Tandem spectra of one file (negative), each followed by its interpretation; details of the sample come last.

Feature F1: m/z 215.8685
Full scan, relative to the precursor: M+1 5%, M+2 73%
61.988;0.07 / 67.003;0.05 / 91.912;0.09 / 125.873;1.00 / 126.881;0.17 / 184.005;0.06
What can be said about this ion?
Reads as inorganic or metal-containing ion. Estimated probability 0.80. RT 172 s. CE 35.

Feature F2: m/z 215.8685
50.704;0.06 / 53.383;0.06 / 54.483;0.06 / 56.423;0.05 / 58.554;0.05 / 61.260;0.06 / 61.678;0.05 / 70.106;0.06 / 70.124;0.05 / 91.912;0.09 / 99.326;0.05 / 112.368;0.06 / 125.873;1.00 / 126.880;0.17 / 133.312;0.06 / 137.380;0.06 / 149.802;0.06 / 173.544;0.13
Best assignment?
Reads as inorganic or metal-containing ion. Estimated probability 0.80. RT 167 s. CE 35.

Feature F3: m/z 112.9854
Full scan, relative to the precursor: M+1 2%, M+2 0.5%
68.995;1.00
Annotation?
Tentatively Trifluoroacetic acid, O=C(O)C(F)(F)F (C2HF3O2, [M-H]-). Estimated probability 0.51. RT 164 s. CE 35.
Assigned peaks: 68.995 CF3- (CO2 lost)
Ranked candidates for C2HF3O2 [M-H]-: 0.51 Trifluoroacetic acid, O=C(O)C(F)(F)F | 0.49 other

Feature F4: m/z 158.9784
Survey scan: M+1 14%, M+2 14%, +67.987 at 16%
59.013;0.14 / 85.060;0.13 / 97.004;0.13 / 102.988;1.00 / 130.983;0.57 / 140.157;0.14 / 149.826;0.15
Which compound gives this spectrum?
Probably not a sample metabolite as such: magnesium adduct ion, MgC3H3O6-. This scan alone may not settle the call. Estimated probability 0.84. RT 167 s. CE 35.

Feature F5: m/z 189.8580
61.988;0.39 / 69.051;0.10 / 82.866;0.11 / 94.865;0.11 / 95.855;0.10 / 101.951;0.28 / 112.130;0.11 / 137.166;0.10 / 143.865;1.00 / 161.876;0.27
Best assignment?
Reads as inorganic or metal-containing ion. This scan alone may not settle the call. Estimated probability 0.78. RT 169 s. CE 35.

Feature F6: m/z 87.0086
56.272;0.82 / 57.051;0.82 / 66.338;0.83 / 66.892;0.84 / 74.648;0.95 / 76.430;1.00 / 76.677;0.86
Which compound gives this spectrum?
Composition C3H3O3-; not identified further. May be an in-source fragment. Much of the strong signal is not assigned to this ion. RT 172 s. CE 35.

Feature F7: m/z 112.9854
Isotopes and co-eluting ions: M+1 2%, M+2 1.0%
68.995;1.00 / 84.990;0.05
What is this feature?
Tentatively Trifluoroacetic acid, O=C(O)C(F)(F)F (C2HF3O2, [M-H]-). Estimated probability 0.65. RT 168 s. CE 35.
Assigned peaks: 68.995 CF3- (CO2 lost) | 84.990 CF3O- (CO lost)
Ranked candidates for C2HF3O2 [M-H]-: 0.65 Trifluoroacetic acid, O=C(O)C(F)(F)F | 0.35 other

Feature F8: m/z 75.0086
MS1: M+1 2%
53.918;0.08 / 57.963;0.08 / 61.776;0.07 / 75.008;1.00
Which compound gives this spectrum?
Tentative composition C2H3O3-. This scan alone may not settle the call. RT 168 s. CE 35.

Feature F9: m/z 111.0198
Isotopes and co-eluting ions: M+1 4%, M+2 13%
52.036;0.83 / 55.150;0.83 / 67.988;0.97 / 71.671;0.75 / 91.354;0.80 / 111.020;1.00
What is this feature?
Tentative composition C4H3N2O2-. May be an in-source fragment. Much of the strong signal is not assigned to this ion. RT 169 s. CE 35.

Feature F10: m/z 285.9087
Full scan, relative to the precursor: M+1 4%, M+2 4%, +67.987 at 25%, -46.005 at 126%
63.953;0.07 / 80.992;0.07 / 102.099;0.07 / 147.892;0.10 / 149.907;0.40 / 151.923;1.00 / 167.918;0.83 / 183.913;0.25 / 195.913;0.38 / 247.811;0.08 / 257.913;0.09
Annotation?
Reads as inorganic or metal-containing ion. Estimated probability 0.80. RT 172 s. CE 35.

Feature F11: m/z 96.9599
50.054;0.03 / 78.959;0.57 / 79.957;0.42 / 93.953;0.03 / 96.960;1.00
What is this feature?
Reads as inorganic or metal-containing ion. This scan alone may not settle the call. Estimated probability 0.78. RT 170 s. CE 35.

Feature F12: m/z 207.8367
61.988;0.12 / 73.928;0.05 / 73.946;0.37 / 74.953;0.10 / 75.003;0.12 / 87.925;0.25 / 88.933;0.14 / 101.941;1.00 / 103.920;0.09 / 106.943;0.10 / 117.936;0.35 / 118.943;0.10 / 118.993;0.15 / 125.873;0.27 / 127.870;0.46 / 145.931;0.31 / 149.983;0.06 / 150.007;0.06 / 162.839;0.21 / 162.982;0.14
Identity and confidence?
Reads as inorganic or metal-containing ion. Estimated probability 0.80. The spectrum may be mixed. RT 173 s. CE 35.

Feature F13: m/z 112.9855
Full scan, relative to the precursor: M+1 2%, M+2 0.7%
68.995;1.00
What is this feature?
Likely Trifluoroacetic acid, O=C(O)C(F)(F)F (C2HF3O2, [M-H]-). Likely class: Carboxylic acids and derivatives. Estimated probability 0.81. RT 173 s. CE 35.
Assigned peaks: 68.995 CF3- (CO2 lost)
Ranked candidates for C2HF3O2 [M-H]-: 0.81 Trifluoroacetic acid, O=C(O)C(F)(F)F | 0.19 other

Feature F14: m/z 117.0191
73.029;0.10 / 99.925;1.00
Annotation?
Tentative composition C4H5O4-. This scan alone may not settle the call. Much of the strong signal is not assigned to this ion. The spectrum may be mixed. RT 167 s. CE 35.

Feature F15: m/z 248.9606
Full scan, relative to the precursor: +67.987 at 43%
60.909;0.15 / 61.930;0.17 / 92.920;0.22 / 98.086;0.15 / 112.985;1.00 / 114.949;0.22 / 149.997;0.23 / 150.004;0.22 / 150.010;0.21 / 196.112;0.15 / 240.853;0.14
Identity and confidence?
Reads as inorganic or metal-containing ion. This scan alone may not settle the call. Estimated probability 0.78. RT 166 s. CE 35.

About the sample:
Organism: Vibrio cholerae
MS platform: Thermo Fusion Orbitrap
Sample: material: bacterial cells; method: rp neg; strain: N16961 background; sample source: Bacterial origin; factor: mutanat
Data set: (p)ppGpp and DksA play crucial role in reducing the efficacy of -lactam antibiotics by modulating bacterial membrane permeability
